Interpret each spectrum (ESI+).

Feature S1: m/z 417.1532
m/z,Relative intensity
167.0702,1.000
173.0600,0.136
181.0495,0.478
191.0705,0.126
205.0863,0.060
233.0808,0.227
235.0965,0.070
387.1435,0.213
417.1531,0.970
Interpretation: Tentatively Ciwujiatone, COc1cc(C(=O)C2COC(c3cc(OC)c(O)c(OC)c3)C2CO)cc(OC)c1O (C22H26O9, [M+H-H2O]+). Likely class: Furanoid lignans. Confidence 0.59. RT 6.1 min.
Chance of each structure for C22H26O9 [M+H-H2O]+: Ciwujiatone, COc1cc(C(=O)C2COC(c3cc(OC)c(O)c(OC)c3)C2CO)cc(OC)c1O (59%); COc1cc(C2OCC3C2COC3(O)c2cc(OC)c(O)c(OC)c2)cc(OC)c1O (in silico) (3%); something else (38%)
Peak assignments: 167.0702 = C9H11O3+; 173.0600 = C11H9O2+; 181.0495 = C9H9O4+; 191.0705 = C11H11O3+; 205.0863 = C12H13O3+; 233.0808 = C13H13O4+; 235.0965 = C13H15O4+; 387.1435 = C21H23O7+; 417.1531 = C22H25O8+ precursor

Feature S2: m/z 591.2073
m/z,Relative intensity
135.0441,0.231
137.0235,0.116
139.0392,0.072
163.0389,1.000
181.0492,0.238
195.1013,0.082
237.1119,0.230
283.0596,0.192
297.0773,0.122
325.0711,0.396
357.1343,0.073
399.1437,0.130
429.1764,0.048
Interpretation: Ion C29H35O13+, likely [M+H]+ of C29H34O13; structure open. Confidence 0.71. RT 6.1 min.
Peak assignments: 135.0441 = C8H7O2+; 137.0235 = C7H5O3+; 139.0392 = C7H7O3+; 163.0389 = C9H7O3+; 181.0492 = C9H9O4+; 195.1013 = C11H15O3+; 237.1119 = C13H17O4+; 283.0596 = C16H11O5+; 297.0773 = C17H13O5+; 325.0711 = C18H13O6+; 357.1343 = C20H21O6+; 399.1437 = C22H23O7+; 429.1764 = C20H29O10+

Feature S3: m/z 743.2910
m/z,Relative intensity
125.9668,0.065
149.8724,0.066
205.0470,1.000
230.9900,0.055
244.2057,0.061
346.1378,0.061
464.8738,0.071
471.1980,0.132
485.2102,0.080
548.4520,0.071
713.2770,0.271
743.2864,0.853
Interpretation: Tentative composition C37H44N4NaO11+. Another ion of the same compound would help confirm this. Confidence 0.57. RT 6.1 min.
Peak assignments: 205.0470 = C9H10NaO4+; 244.2057 = C17H26N+; 346.1378 = C15H21N3NaO5+; 713.2770 = C36H42N4NaO10+; 743.2864 = C37H44N4NaO11+ precursor

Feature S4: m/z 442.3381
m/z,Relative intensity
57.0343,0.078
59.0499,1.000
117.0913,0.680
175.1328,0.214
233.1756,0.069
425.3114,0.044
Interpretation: [M+NH4]+ of C21H44O8, probably PPG (7), CC(O)COC(C)COC(C)COC(C)COC(C)COC(C)COC(C)CO. Confidence 0.86. RT 6.1 min.
Chance of each structure for C21H44O8 [M+NH4]+: PPG (7), CC(O)COC(C)COC(C)COC(C)COC(C)COC(C)COC(C)CO (86%); CC(O)COCC(C)OCC(C)OCC(C)OCC(C)OCC(C)OCC(C)O (3%); something else (11%)
Peak assignments: 57.0343 = C3H5O+; 59.0499 = C3H7O+; 117.0913 = C6H13O2+; 175.1328 = C9H19O3+; 233.1756 = C12H25O4+; 425.3114 = C21H45O8+

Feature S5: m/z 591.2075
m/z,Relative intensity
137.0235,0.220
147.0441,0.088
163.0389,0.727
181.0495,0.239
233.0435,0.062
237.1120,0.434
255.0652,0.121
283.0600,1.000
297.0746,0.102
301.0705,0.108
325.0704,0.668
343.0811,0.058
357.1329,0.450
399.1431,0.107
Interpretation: Ion C29H35O13+, likely [M+H]+ of C29H34O13; structure open. Confidence 0.74. RT 6.1 min.
Peak assignments: 137.0235 = C7H5O3+; 147.0441 = C9H7O2+; 163.0389 = C9H7O3+; 181.0495 = C9H9O4+; 233.0435 = C12H9O5+; 237.1120 = C13H17O4+; 255.0652 = C15H11O4+; 283.0600 = C16H11O5+; 297.0746 = C17H13O5+; 301.0705 = C16H13O6+; 325.0704 = C18H13O6+; 343.0811 = C18H15O7+; 357.1329 = C20H21O6+; 399.1431 = C22H23O7+

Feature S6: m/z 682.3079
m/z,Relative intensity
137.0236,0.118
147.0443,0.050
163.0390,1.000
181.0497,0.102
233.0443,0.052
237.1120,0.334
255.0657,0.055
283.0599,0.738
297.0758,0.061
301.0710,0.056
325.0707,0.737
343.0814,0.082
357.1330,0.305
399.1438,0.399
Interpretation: Tentative composition C33H48NO14+. Confidence 0.51. RT 6.1 min.
Peak assignments: 137.0236 = C7H5O3+; 147.0443 = C9H7O2+; 163.0390 = C9H7O3+; 181.0497 = C9H9O4+; 233.0443 = C12H9O5+; 237.1120 = C13H17O4+; 255.0657 = C15H11O4+; 283.0599 = C16H11O5+; 297.0758 = C17H13O5+; 301.0710 = C16H13O6+; 325.0707 = C18H13O6+; 343.0814 = C18H15O7+; 357.1330 = C20H21O6+; 399.1438 = C22H23O7+

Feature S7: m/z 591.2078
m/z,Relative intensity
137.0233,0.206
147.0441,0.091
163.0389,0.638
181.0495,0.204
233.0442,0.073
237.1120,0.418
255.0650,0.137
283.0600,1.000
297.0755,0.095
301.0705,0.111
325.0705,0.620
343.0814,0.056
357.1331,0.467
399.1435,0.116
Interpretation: Ion C29H35O13+, likely [M+H]+ of C29H34O13; structure open. Confidence 0.74. RT 6.1 min.
Peak assignments: 137.0233 = C7H5O3+; 147.0441 = C9H7O2+; 163.0389 = C9H7O3+; 181.0495 = C9H9O4+; 233.0442 = C12H9O5+; 237.1120 = C13H17O4+; 255.0650 = C15H11O4+; 283.0600 = C16H11O5+; 297.0755 = C17H13O5+; 301.0705 = C16H13O6+; 325.0705 = C18H13O6+; 343.0814 = C18H15O7+; 357.1331 = C20H21O6+; 399.1435 = C22H23O7+

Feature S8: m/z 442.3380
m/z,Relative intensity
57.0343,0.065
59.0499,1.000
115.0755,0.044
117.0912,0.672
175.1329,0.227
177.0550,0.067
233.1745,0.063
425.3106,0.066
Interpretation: [M+NH4]+ of C21H44O8, probably PPG (7), CC(O)COC(C)COC(C)COC(C)COC(C)COC(C)COC(C)CO. Likely class: Organooxygen compounds. Confidence 0.86. RT 6.2 min.
Chance of each structure for C21H44O8 [M+NH4]+: PPG (7), CC(O)COC(C)COC(C)COC(C)COC(C)COC(C)COC(C)CO (86%); CC(O)COCC(C)OCC(C)OCC(C)OCC(C)OCC(C)OCC(C)O (3%); something else (11%)
Peak assignments: 57.0343 = C3H5O+; 59.0499 = C3H7O+; 115.0755 = C6H11O2+; 117.0912 = C6H13O2+; 175.1329 = C9H19O3+; 233.1745 = C12H25O4+; 425.3106 = C21H45O8+

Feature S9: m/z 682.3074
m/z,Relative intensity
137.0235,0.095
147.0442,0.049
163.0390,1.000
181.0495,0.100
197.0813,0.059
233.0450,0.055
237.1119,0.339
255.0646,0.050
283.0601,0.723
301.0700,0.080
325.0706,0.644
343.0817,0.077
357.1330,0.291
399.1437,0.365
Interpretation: Tentative composition C33H48NO14+. Confidence 0.51. RT 6.2 min.
Peak assignments: 137.0235 = C7H5O3+; 147.0442 = C9H7O2+; 163.0390 = C9H7O3+; 181.0495 = C9H9O4+; 197.0813 = C10H13O4+; 233.0450 = C12H9O5+; 237.1119 = C13H17O4+; 255.0646 = C15H11O4+; 283.0601 = C16H11O5+; 301.0700 = C16H13O6+; 325.0706 = C18H13O6+; 343.0817 = C18H15O7+; 357.1330 = C20H21O6+; 399.1437 = C22H23O7+

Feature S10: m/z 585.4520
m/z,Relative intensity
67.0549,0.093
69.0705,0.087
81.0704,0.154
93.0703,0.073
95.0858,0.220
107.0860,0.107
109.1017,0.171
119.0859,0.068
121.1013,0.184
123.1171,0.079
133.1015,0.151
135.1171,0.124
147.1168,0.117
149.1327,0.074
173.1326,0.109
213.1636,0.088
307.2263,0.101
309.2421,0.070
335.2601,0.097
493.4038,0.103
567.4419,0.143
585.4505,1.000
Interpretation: Tentative composition C37H61O5+. RT 6.2 min.
Peak assignments: 67.0549 = C5H7+; 69.0705 = C5H9+; 81.0704 = C6H9+; 93.0703 = C7H9+; 95.0858 = C7H11+; 107.0860 = C8H11+; 109.1017 = C8H13+; 119.0859 = C9H11+; 121.1013 = C9H13+; 123.1171 = C9H15+; 133.1015 = C10H13+; 135.1171 = C10H15+; 147.1168 = C11H15+; 149.1327 = C11H17+; 173.1326 = C13H17+; 213.1636 = C16H21+; 307.2263 = C19H31O3+; 309.2421 = C19H33O3+; 335.2601 = C21H35O3+; 493.4038 = C34H53O2+; 567.4419 = C37H59O4+; 585.4505 = C37H61O5+ precursor

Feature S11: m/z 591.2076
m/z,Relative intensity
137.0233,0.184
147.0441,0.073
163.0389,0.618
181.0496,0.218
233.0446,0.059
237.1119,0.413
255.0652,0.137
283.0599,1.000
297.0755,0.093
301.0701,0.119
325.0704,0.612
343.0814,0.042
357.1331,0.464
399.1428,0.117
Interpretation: Ion C29H35O13+, likely [M+H]+ of C29H34O13; structure open. Confidence 0.74. RT 6.2 min.
Peak assignments: 137.0233 = C7H5O3+; 147.0441 = C9H7O2+; 163.0389 = C9H7O3+; 181.0496 = C9H9O4+; 233.0446 = C12H9O5+; 237.1119 = C13H17O4+; 255.0652 = C15H11O4+; 283.0599 = C16H11O5+; 297.0755 = C17H13O5+; 301.0701 = C16H13O6+; 325.0704 = C18H13O6+; 343.0814 = C18H15O7+; 357.1331 = C20H21O6+; 399.1428 = C22H23O7+

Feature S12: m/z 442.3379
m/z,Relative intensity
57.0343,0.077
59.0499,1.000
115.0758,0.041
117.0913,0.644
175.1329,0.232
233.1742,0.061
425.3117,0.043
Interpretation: [M+NH4]+ of C21H44O8, probably PPG (7), CC(O)COC(C)COC(C)COC(C)COC(C)COC(C)COC(C)CO. Likely class: Organooxygen compounds. Confidence 0.86. RT 6.2 min.
Chance of each structure for C21H44O8 [M+NH4]+: PPG (7), CC(O)COC(C)COC(C)COC(C)COC(C)COC(C)COC(C)CO (86%); CC(O)COCC(C)OCC(C)OCC(C)OCC(C)OCC(C)OCC(C)O (3%); something else (11%)
Peak assignments: 57.0343 = C3H5O+; 59.0499 = C3H7O+; 115.0758 = C6H11O2+; 117.0913 = C6H13O2+; 175.1329 = C9H19O3+; 233.1742 = C12H25O4+; 425.3117 = C21H45O8+

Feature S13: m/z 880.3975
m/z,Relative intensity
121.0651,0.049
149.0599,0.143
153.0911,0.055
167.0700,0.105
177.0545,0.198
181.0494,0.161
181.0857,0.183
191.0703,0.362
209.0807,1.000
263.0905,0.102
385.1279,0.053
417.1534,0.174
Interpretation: Tentative composition C43H62NO18+. Confidence 0.51. RT 6.2 min.
Peak assignments: 121.0651 = C8H9O+; 149.0599 = C9H9O2+; 153.0911 = C9H13O2+; 167.0700 = C9H11O3+; 177.0545 = C10H9O3+; 181.0494 = C9H9O4+; 181.0857 = C10H13O3+; 191.0703 = C11H11O3+; 209.0807 = C11H13O4+; 263.0905 = C14H15O5+; 385.1279 = C21H21O7+; 417.1534 = C22H25O8+

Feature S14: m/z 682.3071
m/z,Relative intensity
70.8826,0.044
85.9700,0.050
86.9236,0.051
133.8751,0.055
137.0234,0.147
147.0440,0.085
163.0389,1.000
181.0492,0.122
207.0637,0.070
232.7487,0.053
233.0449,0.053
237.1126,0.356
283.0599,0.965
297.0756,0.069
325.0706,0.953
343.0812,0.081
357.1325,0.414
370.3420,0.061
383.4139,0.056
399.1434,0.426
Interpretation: Tentative composition C33H48NO14+. Confidence 0.51. RT 6.2 min.
Peak assignments: 137.0234 = C7H5O3+; 147.0440 = C9H7O2+; 163.0389 = C9H7O3+; 181.0492 = C9H9O4+; 233.0449 = C12H9O5+; 237.1126 = C13H17O4+; 283.0599 = C16H11O5+; 297.0756 = C17H13O5+; 325.0706 = C18H13O6+; 343.0812 = C18H15O7+; 357.1325 = C20H21O6+; 399.1434 = C22H23O7+

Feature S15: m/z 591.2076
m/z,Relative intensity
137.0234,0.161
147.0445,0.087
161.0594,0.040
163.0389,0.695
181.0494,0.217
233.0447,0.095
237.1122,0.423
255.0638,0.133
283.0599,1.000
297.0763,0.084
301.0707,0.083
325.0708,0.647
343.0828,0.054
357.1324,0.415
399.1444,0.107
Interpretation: Ion C29H35O13+, likely [M+H]+ of C29H34O13; structure open. Confidence 0.74. RT 6.2 min.
Peak assignments: 137.0234 = C7H5O3+; 147.0445 = C9H7O2+; 161.0594 = C10H9O2+; 163.0389 = C9H7O3+; 181.0494 = C9H9O4+; 233.0447 = C12H9O5+; 237.1122 = C13H17O4+; 283.0599 = C16H11O5+; 297.0763 = C17H13O5+; 301.0707 = C16H13O6+; 325.0708 = C18H13O6+; 343.0828 = C18H15O7+; 357.1324 = C20H21O6+; 399.1444 = C22H23O7+

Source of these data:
Organism or sample type: Nandina domestica
Mass spectrometer: Orbitrap Fusion
Setting: botanical garden, adult live plants
Material: leaf
Study: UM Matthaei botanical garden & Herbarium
